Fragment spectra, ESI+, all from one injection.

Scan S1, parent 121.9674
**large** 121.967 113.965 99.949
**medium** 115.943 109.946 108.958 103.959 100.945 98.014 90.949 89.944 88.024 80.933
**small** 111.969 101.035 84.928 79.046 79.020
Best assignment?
Likely inorganic or metal-containing ion. RT 5.7 min.

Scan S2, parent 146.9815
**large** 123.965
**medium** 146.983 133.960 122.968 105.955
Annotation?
Likely inorganic or metal-containing ion. RT 5.7 min.

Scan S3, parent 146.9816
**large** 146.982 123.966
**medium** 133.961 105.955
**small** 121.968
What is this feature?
Likely inorganic or metal-containing ion. RT 5.7 min.

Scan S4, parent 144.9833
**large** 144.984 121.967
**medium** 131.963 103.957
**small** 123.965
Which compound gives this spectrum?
Likely chromium adduct ion: CrC2H7NO3+. A better scan would help confirm this. RT 5.7 min.

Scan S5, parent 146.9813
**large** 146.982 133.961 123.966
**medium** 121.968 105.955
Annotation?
Likely inorganic or metal-containing ion. RT 5.7 min.

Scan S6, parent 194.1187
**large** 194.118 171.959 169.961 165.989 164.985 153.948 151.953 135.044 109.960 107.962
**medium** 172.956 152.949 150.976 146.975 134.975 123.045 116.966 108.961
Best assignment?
Likely inorganic or metal-containing ion. RT 5.7 min.

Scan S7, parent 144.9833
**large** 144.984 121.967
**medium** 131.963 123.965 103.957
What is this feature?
Likely chromium adduct ion: CrC2H7NO3+. A better scan would help confirm this. RT 5.8 min.

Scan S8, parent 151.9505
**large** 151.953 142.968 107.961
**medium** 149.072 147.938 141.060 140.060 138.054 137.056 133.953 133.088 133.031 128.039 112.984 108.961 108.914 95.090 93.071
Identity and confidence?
Losses from the precursor: CO2 to 107.961. RT 5.8 min.

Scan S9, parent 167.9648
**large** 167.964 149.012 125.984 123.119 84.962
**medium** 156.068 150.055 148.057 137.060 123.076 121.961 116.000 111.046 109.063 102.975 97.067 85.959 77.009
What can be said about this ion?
Losses from the precursor: CH2O2 to 121.961. RT 5.8 min.

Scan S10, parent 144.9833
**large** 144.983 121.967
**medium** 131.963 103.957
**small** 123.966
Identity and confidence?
Likely chromium adduct ion: CrC2H7NO3+. A better scan would help confirm this. RT 5.8 min.

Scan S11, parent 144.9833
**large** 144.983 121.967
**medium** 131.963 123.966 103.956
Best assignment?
Likely chromium adduct ion: CrC2H7NO3+. A better scan would help confirm this. RT 5.8 min.

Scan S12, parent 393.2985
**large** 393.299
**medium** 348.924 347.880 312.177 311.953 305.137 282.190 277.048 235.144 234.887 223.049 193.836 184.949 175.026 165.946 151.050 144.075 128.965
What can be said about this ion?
Ion formula probably C22H42NaO4+. Another ion of the same compound would help confirm this. RT 5.8 min.

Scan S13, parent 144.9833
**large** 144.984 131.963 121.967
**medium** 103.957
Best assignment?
Likely chromium adduct ion: CrC2H7NO3+. A better scan would help confirm this. RT 5.8 min.

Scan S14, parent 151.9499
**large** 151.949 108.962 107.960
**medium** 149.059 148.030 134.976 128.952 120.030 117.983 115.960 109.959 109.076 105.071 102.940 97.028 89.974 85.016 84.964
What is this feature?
Likely inorganic or metal-containing ion. RT 5.8 min.

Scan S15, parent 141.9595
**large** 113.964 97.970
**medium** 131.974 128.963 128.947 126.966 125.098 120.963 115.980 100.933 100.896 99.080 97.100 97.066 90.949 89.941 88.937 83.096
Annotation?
Likely inorganic or metal-containing ion. RT 5.8 min.

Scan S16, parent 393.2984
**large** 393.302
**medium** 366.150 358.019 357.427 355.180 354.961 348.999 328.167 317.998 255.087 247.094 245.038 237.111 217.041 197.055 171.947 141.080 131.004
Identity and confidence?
Ion formula probably C22H42NaO4+. Another ion of the same compound would help confirm this. RT 5.8 min.

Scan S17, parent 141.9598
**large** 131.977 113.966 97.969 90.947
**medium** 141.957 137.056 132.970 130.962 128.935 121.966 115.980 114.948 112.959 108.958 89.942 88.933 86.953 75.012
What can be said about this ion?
Likely inorganic or metal-containing ion. RT 5.8 min.

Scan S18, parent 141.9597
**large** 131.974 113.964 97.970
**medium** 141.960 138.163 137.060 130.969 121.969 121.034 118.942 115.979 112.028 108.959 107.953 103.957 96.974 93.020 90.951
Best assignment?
Likely inorganic or metal-containing ion. RT 5.9 min.

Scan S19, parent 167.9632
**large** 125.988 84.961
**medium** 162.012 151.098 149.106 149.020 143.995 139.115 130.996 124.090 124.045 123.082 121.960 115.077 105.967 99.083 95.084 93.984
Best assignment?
No confident match or formula. RT 5.9 min.

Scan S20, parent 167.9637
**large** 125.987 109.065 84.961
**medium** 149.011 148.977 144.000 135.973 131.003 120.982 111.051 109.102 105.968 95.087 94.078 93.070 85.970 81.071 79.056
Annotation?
No confident match or formula. RT 5.9 min.

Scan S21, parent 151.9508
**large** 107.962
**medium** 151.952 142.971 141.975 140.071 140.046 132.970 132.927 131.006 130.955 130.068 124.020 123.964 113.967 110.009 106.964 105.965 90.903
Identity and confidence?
Likely inorganic or metal-containing ion. RT 5.9 min.

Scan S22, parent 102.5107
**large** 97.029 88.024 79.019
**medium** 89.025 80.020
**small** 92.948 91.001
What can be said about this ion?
No annotation. RT 5.9 min.

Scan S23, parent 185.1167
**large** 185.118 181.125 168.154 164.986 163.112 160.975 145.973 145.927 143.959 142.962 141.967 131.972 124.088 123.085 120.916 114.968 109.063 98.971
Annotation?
Ion formula probably C10H17O3+. This spectrum alone may not be enough to confirm it. Much of the strong signal is not assigned to this ion. RT 5.9 min.

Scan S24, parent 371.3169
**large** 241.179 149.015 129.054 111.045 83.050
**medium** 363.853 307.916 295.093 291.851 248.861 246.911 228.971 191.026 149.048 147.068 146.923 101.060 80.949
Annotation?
Ion formula probably C22H43O4+. Much of the strong signal is not assigned to this ion. RT 5.9 min.

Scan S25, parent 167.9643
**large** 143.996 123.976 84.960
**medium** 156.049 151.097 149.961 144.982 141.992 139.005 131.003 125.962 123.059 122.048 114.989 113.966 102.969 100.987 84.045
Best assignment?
Unassigned. RT 5.9 min.

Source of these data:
MS platform: maXis 4G
Study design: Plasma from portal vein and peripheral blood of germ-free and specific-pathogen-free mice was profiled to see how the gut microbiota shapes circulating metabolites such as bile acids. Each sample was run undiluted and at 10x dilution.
Run type: blank
Title: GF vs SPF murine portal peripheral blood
